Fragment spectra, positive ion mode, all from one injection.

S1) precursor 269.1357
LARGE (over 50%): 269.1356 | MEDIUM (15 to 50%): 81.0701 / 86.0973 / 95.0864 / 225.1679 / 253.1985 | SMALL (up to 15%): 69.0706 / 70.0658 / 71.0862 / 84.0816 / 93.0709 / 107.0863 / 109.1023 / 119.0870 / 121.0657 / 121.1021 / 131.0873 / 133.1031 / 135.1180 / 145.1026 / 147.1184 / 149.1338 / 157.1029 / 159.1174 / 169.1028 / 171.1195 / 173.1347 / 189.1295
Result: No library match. No formula scored well. Fragments with one fitting formula: 159.1174 C12H15+, 107.0863 C8H11+, 95.0864 C7H11+, 93.0709 C7H9+, 81.0701 C6H9+, 71.0862 C5H11+, 70.0658 C4H8N+, 69.0706 C5H9+. Retention time: 3.0 min.

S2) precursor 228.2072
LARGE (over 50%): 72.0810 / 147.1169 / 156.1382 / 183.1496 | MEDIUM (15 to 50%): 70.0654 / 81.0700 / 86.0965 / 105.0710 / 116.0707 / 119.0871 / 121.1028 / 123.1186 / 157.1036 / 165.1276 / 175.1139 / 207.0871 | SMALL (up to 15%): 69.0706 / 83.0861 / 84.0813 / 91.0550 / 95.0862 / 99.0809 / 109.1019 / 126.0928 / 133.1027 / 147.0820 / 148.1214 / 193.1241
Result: Tentative composition C12H26N3O+. The call may need more than this one scan. Retention time: 3.0 min.
Peak formulas, by exact mass: 183.1496 C10H19N2O+ loss of C2H7N; 156.1382 C9H18NO+ loss of C3H8N2; 109.1019 C8H13+; 99.0809 C6H11O+; 95.0862 C7H11+; 91.0550 C7H7+; 86.0965 C5H12N+; 84.0813 C5H10N+; 83.0861 C6H11+; 81.0700 C6H9+; 72.0810 C4H10N+; 70.0654 C4H8N+; 69.0706 C5H9+

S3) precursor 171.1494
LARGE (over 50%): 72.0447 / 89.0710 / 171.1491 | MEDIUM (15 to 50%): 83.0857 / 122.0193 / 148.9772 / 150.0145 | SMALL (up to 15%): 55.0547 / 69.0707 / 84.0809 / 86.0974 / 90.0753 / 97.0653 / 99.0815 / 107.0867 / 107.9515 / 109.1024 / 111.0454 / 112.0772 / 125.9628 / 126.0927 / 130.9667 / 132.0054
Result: Tentatively 3-Cyclohexyl-1,1-dimethylurea, CN(C)C(=O)NC1CCCCC1 (C9H18N2O, [M+H]+). Retention time: 3.0 min.
Possible structures for C9H18N2O [M+H]+ (probability): 3-Cyclohexyl-1,1-dimethylurea, CN(C)C(=O)NC1CCCCC1 (0.61); not listed (0.39)
Peak formulas, by exact mass: 171.1491 C9H19N2O+ (precursor); 97.0653 C6H9O+ loss of C3H10N2; 89.0710 C3H9N2O+ loss of C6H10; 86.0974 C5H12N+ loss of C4H7NO; 84.0809 C5H10N+ loss of C4H9NO; 83.0857 C6H11+ loss of C3H8N2O; 72.0447 C3H6NO+ loss of C6H13N; 69.0707 C5H9+; 55.0547 C4H7+

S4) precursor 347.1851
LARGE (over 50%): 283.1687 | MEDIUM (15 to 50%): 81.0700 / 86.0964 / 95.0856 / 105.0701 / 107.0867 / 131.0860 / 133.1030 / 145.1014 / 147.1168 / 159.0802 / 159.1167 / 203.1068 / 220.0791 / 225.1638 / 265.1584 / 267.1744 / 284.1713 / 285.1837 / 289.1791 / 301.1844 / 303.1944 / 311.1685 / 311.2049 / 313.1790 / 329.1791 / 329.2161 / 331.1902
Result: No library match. No formula scored well. Mass differences fit CO2 to 303.1944, CH2O2 + H2O to 283.1687. Fragments with one fitting formula: 159.1167 C12H15+, 147.1168 C11H15+, 145.1014 C11H13+, 131.0860 C10H11+, 105.0701 C8H9+, 95.0856 C7H11+, 86.0964 C5H12N+, 81.0700 C6H9+. Retention time: 3.0 min.

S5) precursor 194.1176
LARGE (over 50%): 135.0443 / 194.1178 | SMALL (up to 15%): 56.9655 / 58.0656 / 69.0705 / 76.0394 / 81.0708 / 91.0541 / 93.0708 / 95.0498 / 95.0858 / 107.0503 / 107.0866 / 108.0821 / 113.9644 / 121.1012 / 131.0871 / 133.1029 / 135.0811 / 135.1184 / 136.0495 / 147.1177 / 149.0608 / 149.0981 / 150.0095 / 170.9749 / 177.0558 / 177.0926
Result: Likely formula C11H15NO2 ([M+H]+, ion C11H16NO2+). Retention time: 3.0 min.
Peak formulas, by exact mass: 194.1178 C11H16NO2+ (precursor); 135.0811 C9H11O+ loss of C2H5NO; 135.0443 C8H7O2+ loss of C3H9N; 121.1012 C9H13+ loss of C2H3NO2; 107.0866 C8H11+ loss of C3H5NO2; 93.0708 C7H9+; 91.0541 C7H7+; 81.0708 C6H9+; 76.0394 C2H6NO2+; 58.0656 C3H8N+

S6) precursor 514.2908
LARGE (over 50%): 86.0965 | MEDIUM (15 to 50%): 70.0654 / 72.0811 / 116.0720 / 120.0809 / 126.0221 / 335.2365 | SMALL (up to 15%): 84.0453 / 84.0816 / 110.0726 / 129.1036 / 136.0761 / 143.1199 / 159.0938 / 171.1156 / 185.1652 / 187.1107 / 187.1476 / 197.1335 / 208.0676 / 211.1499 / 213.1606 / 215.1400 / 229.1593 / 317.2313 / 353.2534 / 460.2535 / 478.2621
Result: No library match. No formula scored well. Fragments with one fitting formula: 136.0761 C8H10NO+, 120.0809 C8H10N+, 86.0965 C5H12N+, 84.0816 C5H10N+, 84.0453 C4H6NO+, 72.0811 C4H10N+, 70.0654 C4H8N+. Retention time: 3.0 min.

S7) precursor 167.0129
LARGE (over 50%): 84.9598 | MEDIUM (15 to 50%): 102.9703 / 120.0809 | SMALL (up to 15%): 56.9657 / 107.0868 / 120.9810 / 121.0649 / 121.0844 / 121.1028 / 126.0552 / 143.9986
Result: Reads as calcium adduct ion (CaC5H7N2O2+). This scan alone may not settle the call. Retention time: 3.0 min.

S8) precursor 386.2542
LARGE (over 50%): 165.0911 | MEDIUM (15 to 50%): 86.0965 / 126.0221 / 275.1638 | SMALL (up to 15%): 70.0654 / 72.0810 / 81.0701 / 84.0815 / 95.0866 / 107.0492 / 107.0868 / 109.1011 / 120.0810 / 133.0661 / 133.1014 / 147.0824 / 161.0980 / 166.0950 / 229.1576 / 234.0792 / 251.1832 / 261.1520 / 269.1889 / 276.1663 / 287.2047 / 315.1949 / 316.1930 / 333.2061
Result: Tentative composition C20H36NO6+. Retention time: 3.0 min.
Peak formulas, by exact mass: 333.2061 C20H29O4+ loss of 2 H2O + NH3; 315.1949 C20H27O3+ loss of H9NO3; 275.1638 C17H23O3+; 269.1889 C19H25O+; 165.0911 C10H13O2+; 133.1014 C10H13+; 109.1011 C8H13+; 107.0492 C7H7O+; 95.0866 C7H11+; 81.0701 C6H9+

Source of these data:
Sample origin: Mus musculus
Mass spectrometer: Q Exactive
Material: feces
Medium: high-fat diet
Health: obstructive sleep apnea model
Genotype: Ldlr knockout
Time: age 10.5 weeks
Method: RPLC positive mode Q Exactive
Treatment: intermittent hypoxia and hypercapnia
Title: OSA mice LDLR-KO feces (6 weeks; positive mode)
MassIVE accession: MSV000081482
